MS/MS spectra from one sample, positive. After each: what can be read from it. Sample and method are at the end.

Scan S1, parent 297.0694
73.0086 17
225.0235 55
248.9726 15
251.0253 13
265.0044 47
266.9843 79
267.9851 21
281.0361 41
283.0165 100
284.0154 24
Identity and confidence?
Likely metal adduct ion. This scan alone may not settle the call. Confidence 0.67. tR 345 s.

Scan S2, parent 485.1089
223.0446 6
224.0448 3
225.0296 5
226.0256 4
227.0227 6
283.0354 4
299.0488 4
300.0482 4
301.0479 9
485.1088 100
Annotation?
Likely siloxane background ion. This scan alone may not settle the call. Confidence 0.93. tR 348 s.

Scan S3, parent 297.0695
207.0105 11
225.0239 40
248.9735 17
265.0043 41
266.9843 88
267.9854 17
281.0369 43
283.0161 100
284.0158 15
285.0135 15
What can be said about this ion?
Likely metal adduct ion. Confidence 0.70. tR 348 s.

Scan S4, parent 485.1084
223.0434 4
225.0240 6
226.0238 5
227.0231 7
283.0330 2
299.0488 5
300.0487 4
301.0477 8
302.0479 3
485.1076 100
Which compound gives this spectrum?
Likely siloxane background ion. This scan alone may not settle the call. Confidence 0.93. tR 350 s.

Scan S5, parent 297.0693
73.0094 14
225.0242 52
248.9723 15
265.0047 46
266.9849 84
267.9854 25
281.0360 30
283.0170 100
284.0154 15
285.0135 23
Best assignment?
Likely metal adduct ion. Confidence 0.70. tR 350 s.

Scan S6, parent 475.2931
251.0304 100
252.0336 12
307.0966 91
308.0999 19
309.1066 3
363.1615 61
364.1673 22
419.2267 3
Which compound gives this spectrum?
Best ion formula, uncertain: C26H35N8O+. Another ion of the same compound would help confirm this. Much of the strong signal is not assigned to this ion. tR 352 s.

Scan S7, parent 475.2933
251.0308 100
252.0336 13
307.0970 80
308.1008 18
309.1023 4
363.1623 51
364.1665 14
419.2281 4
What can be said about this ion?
Best ion formula, uncertain: C26H35N8O+. Another ion of the same compound would help confirm this. Much of the strong signal is not assigned to this ion. tR 353 s.

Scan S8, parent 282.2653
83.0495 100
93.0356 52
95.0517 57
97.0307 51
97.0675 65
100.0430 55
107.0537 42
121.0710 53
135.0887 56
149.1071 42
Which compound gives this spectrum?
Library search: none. Formula: undetermined. tR 361 s.

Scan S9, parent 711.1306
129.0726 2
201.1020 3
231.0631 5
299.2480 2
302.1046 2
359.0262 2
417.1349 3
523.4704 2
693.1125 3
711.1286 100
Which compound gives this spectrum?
Best ion formula, uncertain: C28H33NaO18P+. Confidence 0.56. tR 362 s.
Annotated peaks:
  711.1286 C28H33NaO18P+ (precursor)
  302.1046 C15H20NaO3P+•

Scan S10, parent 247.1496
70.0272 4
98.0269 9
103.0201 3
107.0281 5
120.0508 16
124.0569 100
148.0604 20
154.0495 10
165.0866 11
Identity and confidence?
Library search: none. Formula: undetermined. tR 364 s.

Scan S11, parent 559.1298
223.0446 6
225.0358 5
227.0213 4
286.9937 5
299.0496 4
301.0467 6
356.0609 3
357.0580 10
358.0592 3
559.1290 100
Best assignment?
Best ion formula, uncertain: C26H25ClN6NaO3S+. This scan alone may not settle the call. Confidence 0.69. tR 371 s.
Chance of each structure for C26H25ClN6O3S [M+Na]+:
  N#CCCN(C1CCCC1)S(=O)(=O)c1ccc(Nc2ncc3c(n2)-c2ccc(Cl)cc2NC(=O)C3)cc1 0.08
  [C-]#[N+]CCN(C1CCCC1)S(=O)(=O)c1ccc(Nc2ncc3c(n2)-c2ccc(Cl)cc2NC(=O)C3)cc1 0.03
  none of these 0.89

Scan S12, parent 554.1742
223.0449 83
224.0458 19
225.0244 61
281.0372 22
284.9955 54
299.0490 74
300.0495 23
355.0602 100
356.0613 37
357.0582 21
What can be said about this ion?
Best ion formula, uncertain: C26H29ClN7O3S+. Another ion of the same compound would help confirm this. Confidence 0.65. tR 371 s.
Annotated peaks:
  225.0244 C10H10ClN2S+

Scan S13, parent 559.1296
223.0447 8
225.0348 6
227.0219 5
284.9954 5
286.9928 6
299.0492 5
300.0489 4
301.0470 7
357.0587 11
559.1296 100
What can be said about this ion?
Best ion formula, uncertain: C26H25ClN6NaO3S+. This scan alone may not settle the call. Confidence 0.69. tR 373 s.
Annotated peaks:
  559.1296 C26H25ClN6NaO3S+ (precursor)
  357.0587 C22H13O3S+
Chance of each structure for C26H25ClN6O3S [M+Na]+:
  N#CCCN(C1CCCC1)S(=O)(=O)c1ccc(Nc2ncc3c(n2)-c2ccc(Cl)cc2NC(=O)C3)cc1 0.08
  [C-]#[N+]CCN(C1CCCC1)S(=O)(=O)c1ccc(Nc2ncc3c(n2)-c2ccc(Cl)cc2NC(=O)C3)cc1 0.03
  none of these 0.89

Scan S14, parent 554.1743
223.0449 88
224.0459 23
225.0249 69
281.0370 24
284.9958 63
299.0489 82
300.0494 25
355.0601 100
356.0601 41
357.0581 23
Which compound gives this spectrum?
Best ion formula, uncertain: C26H29ClN7O3S+. Another ion of the same compound would help confirm this. Confidence 0.67. tR 373 s.
Annotated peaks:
  225.0249 C10H10ClN2S+

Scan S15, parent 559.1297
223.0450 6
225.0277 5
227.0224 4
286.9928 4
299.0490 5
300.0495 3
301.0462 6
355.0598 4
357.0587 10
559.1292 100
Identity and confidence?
Best ion formula, uncertain: C26H25ClN6NaO3S+. This scan alone may not settle the call. Confidence 0.69. tR 374 s.
Annotated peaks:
  559.1292 C26H25ClN6NaO3S+ (precursor)
  357.0587 C22H13O3S+
Chance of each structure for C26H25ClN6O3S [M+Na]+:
  N#CCCN(C1CCCC1)S(=O)(=O)c1ccc(Nc2ncc3c(n2)-c2ccc(Cl)cc2NC(=O)C3)cc1 0.08
  [C-]#[N+]CCN(C1CCCC1)S(=O)(=O)c1ccc(Nc2ncc3c(n2)-c2ccc(Cl)cc2NC(=O)C3)cc1 0.03
  none of these 0.89

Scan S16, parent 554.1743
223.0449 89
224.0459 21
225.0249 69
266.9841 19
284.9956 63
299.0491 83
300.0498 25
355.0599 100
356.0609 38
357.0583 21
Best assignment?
Best ion formula, uncertain: C26H29ClN7O3S+. Another ion of the same compound would help confirm this. Confidence 0.60. tR 374 s.
Annotated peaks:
  225.0249 C10H10ClN2S+

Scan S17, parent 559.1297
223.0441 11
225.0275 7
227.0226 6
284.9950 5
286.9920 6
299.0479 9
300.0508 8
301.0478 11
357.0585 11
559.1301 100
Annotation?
Best ion formula, uncertain: C26H25ClN6NaO3S+. This scan alone may not settle the call. Confidence 0.69. tR 376 s.
Annotated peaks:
  559.1301 C26H25ClN6NaO3S+ (precursor)
  357.0585 C22H13O3S+
  225.0275 C10H6N2NaO3+
Chance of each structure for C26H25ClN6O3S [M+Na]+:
  N#CCCN(C1CCCC1)S(=O)(=O)c1ccc(Nc2ncc3c(n2)-c2ccc(Cl)cc2NC(=O)C3)cc1 0.08
  [C-]#[N+]CCN(C1CCCC1)S(=O)(=O)c1ccc(Nc2ncc3c(n2)-c2ccc(Cl)cc2NC(=O)C3)cc1 0.03
  none of these 0.89

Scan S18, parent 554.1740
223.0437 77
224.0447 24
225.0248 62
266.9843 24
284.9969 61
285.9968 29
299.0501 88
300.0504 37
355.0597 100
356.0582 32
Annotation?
Best ion formula, uncertain: C26H29ClN7O3S+. Another ion of the same compound would help confirm this. Confidence 0.65. tR 376 s.
Annotated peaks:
  285.9968 C14H7ClN2OS+•
  225.0248 C10H10ClN2S+

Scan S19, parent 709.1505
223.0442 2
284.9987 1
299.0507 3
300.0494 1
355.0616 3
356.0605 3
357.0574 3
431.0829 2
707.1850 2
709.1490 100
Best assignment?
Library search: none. Ranked ion formulas (unconfirmed): C31H30N2NaO16+, score 0.27. tR 380 s.

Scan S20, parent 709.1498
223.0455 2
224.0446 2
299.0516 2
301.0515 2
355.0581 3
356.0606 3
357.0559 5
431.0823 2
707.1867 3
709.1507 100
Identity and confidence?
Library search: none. Ranked ion formulas (unconfirmed): C31H30N2NaO16+, score 0.25. tR 381 s.

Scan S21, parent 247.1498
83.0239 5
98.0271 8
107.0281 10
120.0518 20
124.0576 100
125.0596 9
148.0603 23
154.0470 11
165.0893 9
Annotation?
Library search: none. Formula: undetermined. tR 385 s.

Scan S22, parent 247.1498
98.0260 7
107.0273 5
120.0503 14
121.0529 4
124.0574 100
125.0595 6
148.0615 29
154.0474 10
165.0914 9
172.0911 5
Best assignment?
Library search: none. Formula: undetermined. tR 391 s.

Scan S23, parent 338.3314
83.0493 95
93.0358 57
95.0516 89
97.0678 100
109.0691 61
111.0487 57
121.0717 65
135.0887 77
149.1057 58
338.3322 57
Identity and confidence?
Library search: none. Formula: undetermined. Low-mass fragments fit 83.0493 C5H7O+. tR 405 s.

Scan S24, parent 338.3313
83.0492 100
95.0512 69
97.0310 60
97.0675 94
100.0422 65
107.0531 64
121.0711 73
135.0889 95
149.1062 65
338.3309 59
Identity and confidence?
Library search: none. Formula: undetermined. Low-mass fragments fit 83.0492 C5H7O+. tR 406 s.

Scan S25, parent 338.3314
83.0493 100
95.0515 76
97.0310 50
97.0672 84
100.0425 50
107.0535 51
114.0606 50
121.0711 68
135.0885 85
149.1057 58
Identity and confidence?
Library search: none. Formula: undetermined. Low-mass fragments fit 83.0493 C5H7O+. tR 408 s.

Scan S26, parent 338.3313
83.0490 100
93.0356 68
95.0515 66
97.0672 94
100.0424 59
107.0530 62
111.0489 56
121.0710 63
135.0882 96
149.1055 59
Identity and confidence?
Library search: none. Formula: undetermined. Low-mass fragments fit 83.0490 C5H7O+. tR 411 s.

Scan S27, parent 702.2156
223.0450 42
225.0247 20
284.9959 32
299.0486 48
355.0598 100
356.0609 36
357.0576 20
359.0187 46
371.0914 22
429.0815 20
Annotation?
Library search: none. Ranked ion formulas (unconfirmed): C32H36N3O15+, score 0.17. tR 411 s.

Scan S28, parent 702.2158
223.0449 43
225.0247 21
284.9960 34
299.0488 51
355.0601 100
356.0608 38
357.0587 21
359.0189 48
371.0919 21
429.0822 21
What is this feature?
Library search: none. Ranked ion formulas (unconfirmed): C32H36N3O15+, score 0.34. tR 413 s.

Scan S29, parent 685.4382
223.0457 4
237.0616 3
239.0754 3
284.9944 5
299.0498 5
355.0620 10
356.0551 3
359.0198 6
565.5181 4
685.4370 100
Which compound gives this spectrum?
Best ion formula, uncertain: C42H63NaO4P+. Another ion of the same compound would help confirm this. tR 426 s.

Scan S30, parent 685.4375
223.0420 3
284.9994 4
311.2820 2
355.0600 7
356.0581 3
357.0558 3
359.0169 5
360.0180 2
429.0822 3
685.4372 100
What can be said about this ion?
Composition C42H63NaO4P+; not identified further. Another ion of the same compound would help confirm this. tR 428 s.

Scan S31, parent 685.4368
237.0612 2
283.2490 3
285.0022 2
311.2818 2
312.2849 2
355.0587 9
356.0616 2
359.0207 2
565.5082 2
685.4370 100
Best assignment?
Best ion formula, uncertain: C37H67O7P2+. This scan alone may not settle the call. tR 429 s.

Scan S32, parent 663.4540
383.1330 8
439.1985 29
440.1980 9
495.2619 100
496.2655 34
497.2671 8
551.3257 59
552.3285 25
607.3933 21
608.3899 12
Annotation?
Composition C42H64O4P+; not identified further. This scan alone may not settle the call. tR 430 s.

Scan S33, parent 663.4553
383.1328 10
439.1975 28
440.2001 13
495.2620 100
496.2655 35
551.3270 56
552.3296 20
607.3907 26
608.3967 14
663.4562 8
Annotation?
Composition C42H64O4P+; not identified further. This scan alone may not settle the call. tR 439 s.

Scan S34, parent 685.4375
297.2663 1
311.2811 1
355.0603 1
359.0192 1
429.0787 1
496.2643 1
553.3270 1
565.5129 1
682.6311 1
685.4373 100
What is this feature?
Best ion formula, uncertain: C37H67O7P2+. This scan alone may not settle the call. tR 440 s.

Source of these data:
Instrument: impact HD
This injection: run type: pooled QC
Data set: Human Skin Microbiome Isolates
Keywords: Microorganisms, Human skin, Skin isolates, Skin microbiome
